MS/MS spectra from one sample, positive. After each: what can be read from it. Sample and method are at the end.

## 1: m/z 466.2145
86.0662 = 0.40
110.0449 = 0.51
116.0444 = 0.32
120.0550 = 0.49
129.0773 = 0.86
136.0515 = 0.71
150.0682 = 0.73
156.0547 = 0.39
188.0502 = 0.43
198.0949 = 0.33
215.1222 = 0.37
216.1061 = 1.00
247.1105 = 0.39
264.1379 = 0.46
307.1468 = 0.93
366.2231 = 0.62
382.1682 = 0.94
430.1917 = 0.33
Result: Mass differences fit 2 H2O to 430.1917. Small ions: 120.0550 C6H6N3+. No formula scored well. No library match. Observed at 144 s.

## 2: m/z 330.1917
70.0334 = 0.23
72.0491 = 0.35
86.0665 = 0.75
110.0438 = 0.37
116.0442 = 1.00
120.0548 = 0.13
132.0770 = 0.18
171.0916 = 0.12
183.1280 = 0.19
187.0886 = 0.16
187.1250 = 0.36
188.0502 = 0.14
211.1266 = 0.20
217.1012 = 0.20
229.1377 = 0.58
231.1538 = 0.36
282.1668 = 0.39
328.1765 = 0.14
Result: Small ions: 171.0916 C11H11N2+, 120.0548 C6H6N3+. No formula scored well. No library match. Observed at 64 s.

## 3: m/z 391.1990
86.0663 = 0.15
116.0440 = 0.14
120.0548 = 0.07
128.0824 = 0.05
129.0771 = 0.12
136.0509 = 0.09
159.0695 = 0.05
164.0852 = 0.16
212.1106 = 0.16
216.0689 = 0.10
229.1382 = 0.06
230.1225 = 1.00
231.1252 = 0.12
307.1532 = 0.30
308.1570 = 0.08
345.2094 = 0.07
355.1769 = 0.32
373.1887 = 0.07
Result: Mass differences fit 2 H2O to 355.1769. Small ions: 120.0548 C6H6N3+. No formula scored well. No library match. Observed at 94 s.

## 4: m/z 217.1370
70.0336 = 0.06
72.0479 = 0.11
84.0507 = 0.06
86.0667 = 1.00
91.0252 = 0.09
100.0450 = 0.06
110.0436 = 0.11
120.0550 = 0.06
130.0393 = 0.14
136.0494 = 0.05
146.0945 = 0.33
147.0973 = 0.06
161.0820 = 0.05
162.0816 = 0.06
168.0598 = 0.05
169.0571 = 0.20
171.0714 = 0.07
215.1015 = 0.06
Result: No formula scored well. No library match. Observed at 116 s.

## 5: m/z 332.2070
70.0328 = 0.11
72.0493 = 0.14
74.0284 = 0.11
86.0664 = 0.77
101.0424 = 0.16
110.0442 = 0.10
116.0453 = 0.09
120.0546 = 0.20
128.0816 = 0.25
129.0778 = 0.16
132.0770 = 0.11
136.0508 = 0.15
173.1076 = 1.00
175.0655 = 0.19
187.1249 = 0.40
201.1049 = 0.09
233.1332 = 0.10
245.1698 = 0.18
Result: Small ions: 173.1076 C11H13N2+, 128.0816 C5H10N3O+. No formula scored well. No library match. Observed at 131 s.

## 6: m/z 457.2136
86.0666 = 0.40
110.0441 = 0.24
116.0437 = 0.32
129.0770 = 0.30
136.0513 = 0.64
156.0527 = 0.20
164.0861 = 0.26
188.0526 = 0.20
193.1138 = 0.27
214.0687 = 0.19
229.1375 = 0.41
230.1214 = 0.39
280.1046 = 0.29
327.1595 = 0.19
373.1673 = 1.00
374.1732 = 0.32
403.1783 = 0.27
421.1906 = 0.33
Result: Mass differences fit 2 H2O to 421.1906. No formula scored well. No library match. Observed at 72 s.

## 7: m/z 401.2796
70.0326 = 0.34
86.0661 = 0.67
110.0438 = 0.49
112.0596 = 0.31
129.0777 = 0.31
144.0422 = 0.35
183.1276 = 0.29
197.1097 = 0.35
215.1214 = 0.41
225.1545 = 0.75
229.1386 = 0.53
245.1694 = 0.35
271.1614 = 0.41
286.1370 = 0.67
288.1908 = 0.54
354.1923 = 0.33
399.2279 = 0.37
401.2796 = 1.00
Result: No formula scored well. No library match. Observed at 114 s.

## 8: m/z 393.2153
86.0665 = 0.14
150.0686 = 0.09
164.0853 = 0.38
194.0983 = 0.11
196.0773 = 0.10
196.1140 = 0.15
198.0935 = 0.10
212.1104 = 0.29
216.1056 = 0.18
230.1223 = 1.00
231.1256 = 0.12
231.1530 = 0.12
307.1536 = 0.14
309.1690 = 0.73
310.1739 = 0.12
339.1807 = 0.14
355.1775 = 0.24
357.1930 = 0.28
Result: Mass differences fit 2 H2O to 357.1930. No formula scored well. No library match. Observed at 39 s.

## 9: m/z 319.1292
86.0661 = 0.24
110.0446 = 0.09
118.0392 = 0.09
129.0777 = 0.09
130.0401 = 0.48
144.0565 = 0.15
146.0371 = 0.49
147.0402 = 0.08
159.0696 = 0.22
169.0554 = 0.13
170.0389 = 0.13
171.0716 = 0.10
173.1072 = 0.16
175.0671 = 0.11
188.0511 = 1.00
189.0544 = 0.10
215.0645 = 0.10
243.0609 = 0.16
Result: Small ions: 173.1072 C11H13N2+, 118.0392 C6H4N3+. No formula scored well. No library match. Observed at 82 s.

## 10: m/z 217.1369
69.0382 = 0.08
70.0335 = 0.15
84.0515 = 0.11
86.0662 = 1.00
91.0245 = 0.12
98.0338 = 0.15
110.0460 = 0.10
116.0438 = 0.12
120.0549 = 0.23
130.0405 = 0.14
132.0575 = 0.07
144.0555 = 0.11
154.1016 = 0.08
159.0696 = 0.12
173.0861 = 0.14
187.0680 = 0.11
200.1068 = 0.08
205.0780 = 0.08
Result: No formula scored well. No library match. Observed at 54 s.

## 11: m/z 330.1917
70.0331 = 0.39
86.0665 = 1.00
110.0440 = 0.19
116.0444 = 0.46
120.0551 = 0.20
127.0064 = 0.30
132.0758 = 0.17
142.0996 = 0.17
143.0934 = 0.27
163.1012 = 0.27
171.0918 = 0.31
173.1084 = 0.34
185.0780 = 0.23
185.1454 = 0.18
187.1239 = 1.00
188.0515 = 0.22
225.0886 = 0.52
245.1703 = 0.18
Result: Small ions: 171.0918 C11H11N2+, 120.0551 C6H6N3+. No formula scored well. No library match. Observed at 101 s.

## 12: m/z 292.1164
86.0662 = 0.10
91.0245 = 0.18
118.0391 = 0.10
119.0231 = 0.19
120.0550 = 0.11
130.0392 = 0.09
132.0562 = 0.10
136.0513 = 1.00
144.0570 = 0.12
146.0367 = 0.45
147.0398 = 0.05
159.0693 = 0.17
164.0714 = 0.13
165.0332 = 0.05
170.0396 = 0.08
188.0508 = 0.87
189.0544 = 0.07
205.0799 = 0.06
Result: Small ions: 130.0392 C7H4N3+, 120.0550 C6H6N3+. No formula scored well. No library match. Observed at 66 s.

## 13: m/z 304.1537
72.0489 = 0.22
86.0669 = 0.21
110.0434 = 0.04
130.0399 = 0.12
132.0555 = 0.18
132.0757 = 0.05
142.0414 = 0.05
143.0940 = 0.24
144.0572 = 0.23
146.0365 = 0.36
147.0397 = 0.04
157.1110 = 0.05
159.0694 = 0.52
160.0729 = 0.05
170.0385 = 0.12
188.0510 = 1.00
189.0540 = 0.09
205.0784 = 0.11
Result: Small ions: 132.0555 C7H6N3+, 130.0399 C7H4N3+. No formula scored well. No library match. Observed at 132 s.

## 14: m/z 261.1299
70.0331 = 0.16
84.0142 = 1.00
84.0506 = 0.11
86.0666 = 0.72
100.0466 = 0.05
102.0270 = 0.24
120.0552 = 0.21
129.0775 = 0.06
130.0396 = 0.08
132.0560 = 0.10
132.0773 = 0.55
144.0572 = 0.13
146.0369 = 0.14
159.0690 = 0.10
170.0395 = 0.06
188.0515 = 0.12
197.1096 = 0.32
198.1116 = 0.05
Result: Small ions: 120.0552 C6H6N3+. No formula scored well. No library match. Observed at 38 s.

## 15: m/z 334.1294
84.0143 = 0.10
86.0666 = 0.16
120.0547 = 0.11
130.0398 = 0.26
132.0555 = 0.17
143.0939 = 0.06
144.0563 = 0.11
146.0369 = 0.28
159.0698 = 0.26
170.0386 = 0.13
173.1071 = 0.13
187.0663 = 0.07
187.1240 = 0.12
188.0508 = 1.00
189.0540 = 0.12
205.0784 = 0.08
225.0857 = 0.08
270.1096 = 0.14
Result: Small ions: 173.1071 C11H13N2+, 132.0555 C7H6N3+, 130.0398 C7H4N3+. No formula scored well. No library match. Observed at 99 s.

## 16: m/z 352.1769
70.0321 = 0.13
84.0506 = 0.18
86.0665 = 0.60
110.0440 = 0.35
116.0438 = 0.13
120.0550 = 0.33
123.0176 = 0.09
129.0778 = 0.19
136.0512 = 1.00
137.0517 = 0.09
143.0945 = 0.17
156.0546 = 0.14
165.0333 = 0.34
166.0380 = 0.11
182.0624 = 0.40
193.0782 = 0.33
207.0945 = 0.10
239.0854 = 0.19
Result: Small ions: 120.0550 C6H6N3+. No formula scored well. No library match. Observed at 133 s.

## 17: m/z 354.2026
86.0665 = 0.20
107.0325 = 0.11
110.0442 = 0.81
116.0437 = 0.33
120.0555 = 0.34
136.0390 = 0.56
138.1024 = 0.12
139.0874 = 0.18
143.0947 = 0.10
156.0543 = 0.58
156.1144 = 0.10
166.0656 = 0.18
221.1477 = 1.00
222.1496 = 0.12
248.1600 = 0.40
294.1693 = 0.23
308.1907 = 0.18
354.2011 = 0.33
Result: Small ions: 139.0874 C7H11N2O+, 138.1024 C7H12N3+, 120.0555 C6H6N3+. No formula scored well. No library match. Observed at 64 s.

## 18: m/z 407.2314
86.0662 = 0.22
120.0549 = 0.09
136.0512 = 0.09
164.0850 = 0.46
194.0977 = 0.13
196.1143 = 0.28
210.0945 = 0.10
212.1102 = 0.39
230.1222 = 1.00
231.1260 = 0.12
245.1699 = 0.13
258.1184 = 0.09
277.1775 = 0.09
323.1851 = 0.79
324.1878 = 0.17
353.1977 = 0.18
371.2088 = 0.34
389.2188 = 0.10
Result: Mass differences fit 2 H2O to 371.2088, 3 H2O to 353.1977. Small ions: 120.0549 C6H6N3+. No formula scored well. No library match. Observed at 91 s.

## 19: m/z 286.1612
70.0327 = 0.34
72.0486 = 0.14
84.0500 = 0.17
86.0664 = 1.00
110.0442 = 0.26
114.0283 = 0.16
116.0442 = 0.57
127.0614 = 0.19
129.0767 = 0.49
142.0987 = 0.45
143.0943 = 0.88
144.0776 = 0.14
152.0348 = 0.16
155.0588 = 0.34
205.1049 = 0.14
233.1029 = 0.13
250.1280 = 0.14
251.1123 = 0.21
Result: No formula scored well. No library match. Observed at 88 s.

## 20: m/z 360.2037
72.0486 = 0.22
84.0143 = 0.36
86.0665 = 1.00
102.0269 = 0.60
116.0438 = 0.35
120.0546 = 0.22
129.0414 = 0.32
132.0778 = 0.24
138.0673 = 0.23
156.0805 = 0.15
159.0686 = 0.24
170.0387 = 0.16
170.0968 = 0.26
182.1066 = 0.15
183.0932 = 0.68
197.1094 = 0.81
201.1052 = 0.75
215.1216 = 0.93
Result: Small ions: 170.0968 C12H12N+, 156.0805 C11H10N+. No formula scored well. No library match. Observed at 115 s.

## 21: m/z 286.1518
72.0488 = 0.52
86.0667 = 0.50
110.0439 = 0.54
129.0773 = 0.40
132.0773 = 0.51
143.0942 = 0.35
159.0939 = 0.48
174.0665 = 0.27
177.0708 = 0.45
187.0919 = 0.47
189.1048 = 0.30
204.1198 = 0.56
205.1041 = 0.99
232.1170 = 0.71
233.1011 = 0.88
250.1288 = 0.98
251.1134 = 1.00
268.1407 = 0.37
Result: Mass differences fit H2O to 268.1407, H2O + NH3 to 251.1134, 2 H2O to 250.1288. No formula scored well. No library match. Observed at 144 s.

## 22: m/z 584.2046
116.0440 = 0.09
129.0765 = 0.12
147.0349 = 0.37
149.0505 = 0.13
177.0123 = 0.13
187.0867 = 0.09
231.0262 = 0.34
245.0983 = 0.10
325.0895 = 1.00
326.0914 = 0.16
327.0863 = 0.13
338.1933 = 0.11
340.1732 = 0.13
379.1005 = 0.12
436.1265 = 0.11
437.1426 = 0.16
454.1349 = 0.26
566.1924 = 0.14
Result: Mass differences fit H2O to 566.1924. No formula scored well. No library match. Observed at 112 s.

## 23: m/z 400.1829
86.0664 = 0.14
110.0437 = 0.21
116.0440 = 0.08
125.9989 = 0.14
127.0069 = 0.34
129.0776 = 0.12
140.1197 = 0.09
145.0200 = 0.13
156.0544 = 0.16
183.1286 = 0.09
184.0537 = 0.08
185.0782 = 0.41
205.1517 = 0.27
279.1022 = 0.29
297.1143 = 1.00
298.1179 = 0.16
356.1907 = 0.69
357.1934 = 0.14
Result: Mass differences fit CO2 to 356.1907. No formula scored well. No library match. Observed at 135 s.

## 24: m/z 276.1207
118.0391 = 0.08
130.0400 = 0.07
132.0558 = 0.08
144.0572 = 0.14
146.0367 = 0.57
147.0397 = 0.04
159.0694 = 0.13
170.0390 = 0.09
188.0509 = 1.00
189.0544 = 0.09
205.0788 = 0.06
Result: Small ions: 130.0400 C7H4N3+, 118.0391 C6H4N3+. No formula scored well. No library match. Observed at 86 s.

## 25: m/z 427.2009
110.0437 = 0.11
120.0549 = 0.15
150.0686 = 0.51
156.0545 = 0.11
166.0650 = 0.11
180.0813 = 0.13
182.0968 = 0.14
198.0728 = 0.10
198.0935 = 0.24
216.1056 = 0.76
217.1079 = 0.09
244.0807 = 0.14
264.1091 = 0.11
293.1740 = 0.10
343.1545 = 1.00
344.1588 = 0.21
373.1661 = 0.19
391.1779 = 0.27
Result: Mass differences fit 2 H2O to 391.1779. Small ions: 120.0549 C6H6N3+. No formula scored well. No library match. Observed at 89 s.

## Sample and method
Source given for the study: Several mushrooms species
MS platform: impact HD
Run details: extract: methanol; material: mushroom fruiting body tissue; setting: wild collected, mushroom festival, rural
Project: Mount Pisgah Mushrooms 2019 Samples
Repository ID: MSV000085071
